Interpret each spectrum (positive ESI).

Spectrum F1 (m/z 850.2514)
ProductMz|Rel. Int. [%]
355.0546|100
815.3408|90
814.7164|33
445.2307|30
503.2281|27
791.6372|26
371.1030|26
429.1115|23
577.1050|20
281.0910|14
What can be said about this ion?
Likely siloxane background ion. A better scan would help confirm this. Elutes at 16.2 min.

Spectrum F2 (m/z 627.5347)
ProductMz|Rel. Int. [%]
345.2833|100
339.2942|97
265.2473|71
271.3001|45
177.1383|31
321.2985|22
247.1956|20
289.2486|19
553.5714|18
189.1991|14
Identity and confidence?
Tentative composition C41H71O4+. Some main peaks are unassigned, so the spectrum may be mixed. Elutes at 16.4 min.

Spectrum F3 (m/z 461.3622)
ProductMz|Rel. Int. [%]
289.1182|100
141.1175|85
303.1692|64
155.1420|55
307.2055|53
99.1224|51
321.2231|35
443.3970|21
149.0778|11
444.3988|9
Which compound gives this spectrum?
The ion is C29H49O4+. A better scan would help confirm this. Some main peaks are unassigned, so the spectrum may be mixed. Elutes at 16.5 min.

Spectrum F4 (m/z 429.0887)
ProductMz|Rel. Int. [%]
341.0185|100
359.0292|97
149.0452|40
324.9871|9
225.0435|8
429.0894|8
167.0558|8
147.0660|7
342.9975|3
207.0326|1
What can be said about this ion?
Likely siloxane background ion. Elutes at 16.6 min.

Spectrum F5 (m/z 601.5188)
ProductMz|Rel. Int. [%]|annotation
313.2747|100|C19H37O3+
601.5204|46|C39H69O4+ (precursor)
95.0855|31|C7H11+
93.0699|21|C7H9+
109.1013|20|C8H13+
121.1014|20|C9H13+
107.0857|16|C8H11+
135.1173|14|C10H15+
205.1957|14|C15H25+
123.1171|12|C9H15+
Identity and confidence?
Tentative composition C39H69O4+. Elutes at 16.6 min.

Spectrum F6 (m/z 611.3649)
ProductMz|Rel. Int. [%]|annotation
499.2410|100|C32H36O3P+
555.3042|23|C36H44O3P+ (loss of C4H8)
443.1785|14|C28H28O3P+
611.3665|2|C40H52O3P+ (precursor)
Identity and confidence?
Tentative composition C40H52O3P+. Class: Benzene and substituted derivatives. Elutes at 16.7 min.
Possible structures for C40H51O3P [M+H]+ (probability): 10% CC(C)(C)c1ccc(OP(Oc2ccc(-c3ccccc3)cc2)Oc2ccc(C(C)(C)C)cc2C(C)(C)C)c(C(C)(C)C)c1 (in silico); 90% other

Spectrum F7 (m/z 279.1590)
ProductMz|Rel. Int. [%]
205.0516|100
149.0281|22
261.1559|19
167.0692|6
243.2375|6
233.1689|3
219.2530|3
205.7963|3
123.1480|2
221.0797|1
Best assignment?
The ion is C16H23O4+. A better scan would help confirm this. Some main peaks are unassigned, so the spectrum may be mixed. Elutes at 16.8 min.

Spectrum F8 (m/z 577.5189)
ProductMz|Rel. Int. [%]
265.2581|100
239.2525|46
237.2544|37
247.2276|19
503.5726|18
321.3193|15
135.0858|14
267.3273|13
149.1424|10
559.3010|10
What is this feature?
Tentative composition C37H69O4+. Some main peaks are unassigned, so the spectrum may be mixed. Elutes at 17.0 min.

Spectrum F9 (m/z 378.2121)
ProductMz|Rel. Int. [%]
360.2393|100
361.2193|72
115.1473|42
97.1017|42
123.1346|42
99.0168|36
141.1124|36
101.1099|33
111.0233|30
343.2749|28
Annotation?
Fragments with one fitting formula: 97.1017 C7H13+. No formula scored well. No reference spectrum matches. Elutes at 17.0 min.

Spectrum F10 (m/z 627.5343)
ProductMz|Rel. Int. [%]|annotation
341.3057|100|C21H41O3+
627.5357|51|C41H71O4+ (precursor)
95.0854|44|C7H11+
339.2900|32|C21H39O3+
109.1013|28|C8H13+
93.0698|24|C7H9+
121.1013|24|C9H13+
119.0857|20|C9H11+
91.0541|20|C7H7+
107.0856|19|C8H11+
Which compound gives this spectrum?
Tentative composition C41H71O4+. Class: Glycerolipids. Elutes at 17.2 min.

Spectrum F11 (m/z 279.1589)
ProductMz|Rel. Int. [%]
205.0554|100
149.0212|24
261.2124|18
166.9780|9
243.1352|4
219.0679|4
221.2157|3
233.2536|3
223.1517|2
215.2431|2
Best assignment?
The ion is C16H23O4+. A better scan would help confirm this. Some main peaks are unassigned, so the spectrum may be mixed. Elutes at 17.2 min.

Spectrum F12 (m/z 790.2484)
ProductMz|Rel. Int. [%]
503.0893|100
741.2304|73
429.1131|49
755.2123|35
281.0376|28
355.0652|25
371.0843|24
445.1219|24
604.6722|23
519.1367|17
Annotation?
Likely siloxane background ion. A better scan would help confirm this. Elutes at 17.4 min.

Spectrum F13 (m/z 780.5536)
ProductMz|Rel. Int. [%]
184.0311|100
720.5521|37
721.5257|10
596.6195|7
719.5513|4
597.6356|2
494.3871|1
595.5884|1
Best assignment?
Tentatively the lipid PC 36:5 (C44H78NO8P, [M+H]+). Elutes at 17.5 min.

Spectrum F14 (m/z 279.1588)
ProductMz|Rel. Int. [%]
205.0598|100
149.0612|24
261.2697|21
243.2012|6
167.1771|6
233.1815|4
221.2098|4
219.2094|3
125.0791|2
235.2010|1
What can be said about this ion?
The ion is C16H23O4+. A better scan would help confirm this. Some main peaks are unassigned, so the spectrum may be mixed. Elutes at 17.5 min.

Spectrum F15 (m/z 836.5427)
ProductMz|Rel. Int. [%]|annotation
207.9987|100|
651.5269|36|
120.9663|20|
629.5442|14|
209.0026|12|
341.3060|10|C21H41O3+
210.0029|10|
650.5216|8|
342.3090|7|
110.0214|4|
Annotation?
The ion is C46H79NO10P+. Class: Glycerophospholipids. A better scan would help confirm this. Elutes at 17.6 min.

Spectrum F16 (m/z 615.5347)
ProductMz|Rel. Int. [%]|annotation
341.3058|100|C21H41O3+
615.5363|52|C40H71O4+ (precursor)
95.0854|38|C7H11+
327.2901|34|C20H39O3+
93.0698|28|C7H9+
109.1013|27|C8H13+
121.1013|25|C9H13+
107.0856|24|C8H11+
135.1172|18|C10H15+
191.1799|16|C14H23+
Which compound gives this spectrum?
Tentative composition C40H71O4+. Class: Glycerolipids. Elutes at 17.7 min.

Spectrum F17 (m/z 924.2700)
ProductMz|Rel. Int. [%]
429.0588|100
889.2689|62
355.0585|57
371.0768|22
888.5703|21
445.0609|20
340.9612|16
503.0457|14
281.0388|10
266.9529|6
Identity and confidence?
Likely siloxane background ion. A better scan would help confirm this. Elutes at 17.8 min.

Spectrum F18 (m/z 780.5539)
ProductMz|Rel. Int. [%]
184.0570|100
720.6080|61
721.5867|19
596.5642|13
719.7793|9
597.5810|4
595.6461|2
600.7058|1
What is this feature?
Tentative composition C44H79NO8P+. A better scan would help confirm this. Elutes at 17.8 min.

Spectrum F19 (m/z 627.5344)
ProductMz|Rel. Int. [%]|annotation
341.3059|100|C21H41O3+
627.5353|84|C41H71O4+ (precursor)
95.0854|51|C7H11+
109.1013|35|C8H13+
93.0698|31|C7H9+
119.0857|28|C9H11+
91.0541|26|C7H7+
105.0699|24|C8H9+
133.1015|23|C10H13+
203.1801|22|C15H23+
Which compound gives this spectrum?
Tentative composition C41H71O4+. Elutes at 18.0 min.

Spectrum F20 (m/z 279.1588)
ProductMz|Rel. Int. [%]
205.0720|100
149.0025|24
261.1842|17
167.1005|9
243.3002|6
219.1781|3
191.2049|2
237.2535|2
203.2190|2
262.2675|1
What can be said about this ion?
The ion is C16H23O4+. A better scan would help confirm this. Some main peaks are unassigned, so the spectrum may be mixed. Elutes at 18.1 min.

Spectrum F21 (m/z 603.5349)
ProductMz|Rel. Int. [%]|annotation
341.3059|100|C21H41O3+
95.0855|57|C7H11+
603.5363|48|C39H71O4+ (precursor)
109.1013|36|C8H13+
123.1171|21|C9H15+
97.1011|17|C7H13+
121.1014|13|C9H13+
133.1015|13|C10H13+
97.0648|12|C6H9O+
245.2269|10|C18H29+
Annotation?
Tentative composition C39H71O4+. Elutes at 18.2 min.

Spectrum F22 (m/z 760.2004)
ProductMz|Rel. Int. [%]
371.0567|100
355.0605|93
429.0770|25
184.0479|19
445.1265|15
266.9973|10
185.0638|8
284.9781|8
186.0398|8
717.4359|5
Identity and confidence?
Likely siloxane background ion. A better scan would help confirm this. Elutes at 18.2 min.

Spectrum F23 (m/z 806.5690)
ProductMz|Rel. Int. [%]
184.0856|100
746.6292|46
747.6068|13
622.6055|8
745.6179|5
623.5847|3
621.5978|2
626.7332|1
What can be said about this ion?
Tentative composition C46H81NO8P+. Class: Glycerophospholipids. Elutes at 18.4 min.

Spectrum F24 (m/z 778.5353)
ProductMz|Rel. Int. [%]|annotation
595.4713|100|
146.9821|49|C2H5NaO4P+
573.4889|20|C37H65O4+
719.4638|13|C39H69NaO8P+ (loss of C3H9N)
313.2746|11|C19H37O3+
463.2231|5|C23H37NaO6P+
184.0738|4|
778.5383|3|C42H78NNaO8P+ (precursor)
441.2386|2|
177.1644|1|
Best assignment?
Tentative composition C42H78NNaO8P+. Class: Glycerophospholipids. Elutes at 18.4 min.

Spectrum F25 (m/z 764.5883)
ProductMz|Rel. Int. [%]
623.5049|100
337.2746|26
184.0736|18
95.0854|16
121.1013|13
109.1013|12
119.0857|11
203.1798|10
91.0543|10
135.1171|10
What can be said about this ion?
Fragments with one fitting formula: 135.1171 C10H15+, 121.1013 C9H13+, 119.0857 C9H11+, 109.1013 C8H13+, 95.0854 C7H11+, 91.0543 C7H7+. No formula scored well. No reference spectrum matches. Elutes at 18.5 min.

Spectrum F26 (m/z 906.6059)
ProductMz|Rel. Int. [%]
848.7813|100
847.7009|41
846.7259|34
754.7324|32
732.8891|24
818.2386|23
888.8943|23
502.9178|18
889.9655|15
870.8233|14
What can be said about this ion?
Tentative composition C47H89NO13P+. A better scan would help confirm this. Some main peaks are unassigned, so the spectrum may be mixed. Elutes at 18.8 min.

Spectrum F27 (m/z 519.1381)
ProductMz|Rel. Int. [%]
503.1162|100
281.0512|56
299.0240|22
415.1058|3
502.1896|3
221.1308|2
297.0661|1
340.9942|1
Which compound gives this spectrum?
Likely siloxane background ion. A better scan would help confirm this. Elutes at 18.9 min.

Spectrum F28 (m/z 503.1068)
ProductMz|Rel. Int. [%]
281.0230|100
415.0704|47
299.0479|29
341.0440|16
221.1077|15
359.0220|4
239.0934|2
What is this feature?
Likely siloxane background ion. A better scan would help confirm this. Elutes at 18.9 min.

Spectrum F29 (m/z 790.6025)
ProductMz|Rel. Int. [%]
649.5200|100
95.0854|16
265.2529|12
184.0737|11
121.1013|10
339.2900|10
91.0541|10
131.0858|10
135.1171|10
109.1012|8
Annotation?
Fragments with one fitting formula: 135.1171 C10H15+, 131.0858 C10H11+, 121.1013 C9H13+, 109.1012 C8H13+, 95.0854 C7H11+, 91.0541 C7H7+. No formula scored well. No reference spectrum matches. Elutes at 19.1 min.

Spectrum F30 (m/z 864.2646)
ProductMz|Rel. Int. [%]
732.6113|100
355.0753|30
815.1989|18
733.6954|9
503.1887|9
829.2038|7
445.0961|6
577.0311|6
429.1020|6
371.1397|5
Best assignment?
Likely siloxane background ion. A better scan would help confirm this. Elutes at 19.2 min.

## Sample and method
Species: Homo sapiens
MS platform: LTQ Orbitrap Velos
Preparation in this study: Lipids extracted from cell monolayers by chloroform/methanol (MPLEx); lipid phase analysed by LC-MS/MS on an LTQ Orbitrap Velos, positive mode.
Sample metadata: treatment: mock infection (no virus); method: lipidomics LC-MS/MS positive mode, LTQ Orbitrap Velos; time: 48 h; extract: chloroform/methanol lipid phase (MPLEx); material: hepatocarcinoma cell line cells
Study: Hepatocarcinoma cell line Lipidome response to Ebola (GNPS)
